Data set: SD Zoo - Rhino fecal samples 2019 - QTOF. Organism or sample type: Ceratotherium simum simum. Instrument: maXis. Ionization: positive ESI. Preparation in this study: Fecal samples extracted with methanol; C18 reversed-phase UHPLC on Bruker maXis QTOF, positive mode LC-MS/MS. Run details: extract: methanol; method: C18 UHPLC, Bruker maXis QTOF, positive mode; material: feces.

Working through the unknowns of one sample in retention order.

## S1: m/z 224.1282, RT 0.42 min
Mz:91.055 | relInt:9 | ion:C7H7+ (C5H11NO3 lost)
Mz:105.071 | relInt:15 | ion:C8H9+ (C4H9NO3 lost)
Mz:107.050 | relInt:20 | ion:C7H7O+ (C5H11NO2 lost)
Mz:131.051 | relInt:11
Mz:133.064 | relInt:35
Mz:144.056 | relInt:15
Mz:145.065 | relInt:18 | ion:C10H9O+ (C2H9NO2 lost)
Mz:147.079 | relInt:14
Mz:155.061 | relInt:8
Mz:157.063 | relInt:13
Mz:160.076 | relInt:26 | ion:C10H10NO+ (C2H8O2 lost)
Mz:161.085 | relInt:29 | ion:C10H11NO+•
Mz:173.083 | relInt:23
Mz:174.091 | relInt:10
Mz:175.100 | relInt:100 | ion:C11H13NO+•
Mz:176.106 | relInt:26
Mz:188.107 | relInt:11 | ion:C12H14NO+ (2 H2O lost)
Mz:206.117 | relInt:36
Interpretation: Ion formula probably C12H18NO3+. This ion alone may not settle the call. Confidence 0.55.

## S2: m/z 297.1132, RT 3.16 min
Mz:131.050 | relInt:25 | ion:C9H7O+ (C9H10O3 lost)
Mz:145.064 | relInt:6 | ion:C10H9O+ (C8H8O3 lost)
Mz:147.044 | relInt:6 | ion:C9H7O2+ (C9H10O2 lost)
Mz:161.057 | relInt:8
Mz:175.077 | relInt:8 | ion:C11H11O2+ (C7H6O2 lost)
Mz:177.021 | relInt:9
Mz:177.126 | relInt:7
Mz:179.068 | relInt:10
Mz:179.105 | relInt:6
Mz:183.077 | relInt:6
Mz:197.059 | relInt:6 | ion:C13H9O2+ (C5H8O2 lost)
Mz:209.096 | relInt:17 | ion:C15H13O+ (C3H4O3 lost)
Mz:236.087 | relInt:9
Mz:237.092 | relInt:100 | ion:C16H13O2+ (C2H4O2 lost)
Mz:238.092 | relInt:14
Mz:251.106 | relInt:9 | ion:C17H15O2+ (CH2O2 lost)
Mz:261.093 | relInt:10 | ion:C18H13O2+ (2 H2O lost)
Mz:279.106 | relInt:6
Interpretation: Likely formula C18H16O4 ([M+H]+, ion C18H17O4+). Confidence 0.74.

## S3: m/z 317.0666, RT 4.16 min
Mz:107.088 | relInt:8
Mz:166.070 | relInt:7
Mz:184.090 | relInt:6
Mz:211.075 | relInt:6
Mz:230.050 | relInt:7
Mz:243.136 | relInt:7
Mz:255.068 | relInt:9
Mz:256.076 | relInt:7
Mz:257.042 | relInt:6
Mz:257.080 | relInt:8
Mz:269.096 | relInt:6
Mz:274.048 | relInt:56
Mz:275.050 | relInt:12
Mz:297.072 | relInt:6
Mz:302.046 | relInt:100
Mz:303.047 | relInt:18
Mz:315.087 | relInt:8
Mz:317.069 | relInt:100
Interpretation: The ion is C16H13O7+. A better scan would help confirm this.

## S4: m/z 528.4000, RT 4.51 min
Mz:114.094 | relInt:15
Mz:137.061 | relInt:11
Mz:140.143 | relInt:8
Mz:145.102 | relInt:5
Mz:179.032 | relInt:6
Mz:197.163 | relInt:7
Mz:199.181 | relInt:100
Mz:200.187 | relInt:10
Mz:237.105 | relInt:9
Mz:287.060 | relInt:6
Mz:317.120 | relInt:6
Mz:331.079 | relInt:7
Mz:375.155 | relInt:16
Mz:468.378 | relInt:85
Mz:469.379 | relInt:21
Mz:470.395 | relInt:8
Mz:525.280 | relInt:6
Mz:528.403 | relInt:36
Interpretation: Precursor loses C2H4O2 to 468.378. Low-mass fragments fit 145.102 C11H13+, 140.143 C9H18N+.

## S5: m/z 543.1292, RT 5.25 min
Mz:95.085 | relInt:4
Mz:137.058 | relInt:10
Mz:153.018 | relInt:100 | ion:C7H5O4+
Mz:154.024 | relInt:7
Mz:155.023 | relInt:4
Mz:159.120 | relInt:6
Mz:183.101 | relInt:5
Mz:223.096 | relInt:7
Mz:231.066 | relInt:7 | ion:C13H11O4+
Mz:235.140 | relInt:5
Mz:265.085 | relInt:4
Mz:267.115 | relInt:4
Mz:281.082 | relInt:5 | ion:C17H13O4+
Mz:341.162 | relInt:4
Mz:389.173 | relInt:5
Mz:418.253 | relInt:4
Mz:467.280 | relInt:4
Mz:541.321 | relInt:7
Interpretation: Likely formula C30H22O10 ([M+H]+, ion C30H23O10+). Class: Flavonoids. Confidence 0.82.
Possible structures for C30H22O10 [M+H]+ (probability): Chamaejasmin, O=C1c2c(O)cc(O)cc2OC(c2ccc(O)cc2)C1C1C(=O)c2c(O)cc(O)cc2OC1c1ccc(O)cc1: 0.33; O=C1CC(c2ccc(O)cc2)Oc2c1c(O)cc(O)c2C1C(=O)c2c(O)cc(O)cc2OC1c1ccc(O)cc1: 0.04; not listed: 0.63

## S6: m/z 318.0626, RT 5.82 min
Mz:105.070 | relInt:3
Mz:109.030 | relInt:6
Mz:123.044 | relInt:41
Mz:124.046 | relInt:4
Mz:136.020 | relInt:3
Mz:143.085 | relInt:3
Mz:151.077 | relInt:6
Mz:152.084 | relInt:8
Mz:157.101 | relInt:3
Mz:165.977 | relInt:5
Mz:166.986 | relInt:7
Mz:167.994 | relInt:100 | ion:C7H6NS2+ (C9H10O2 lost)
Mz:168.996 | relInt:15
Mz:169.990 | relInt:7
Mz:256.266 | relInt:4
Mz:318.062 | relInt:10 | ion:C16H16NO2S2+ (precursor)
Interpretation: Ion formula probably C16H16NO2S2+. Confidence 0.58.
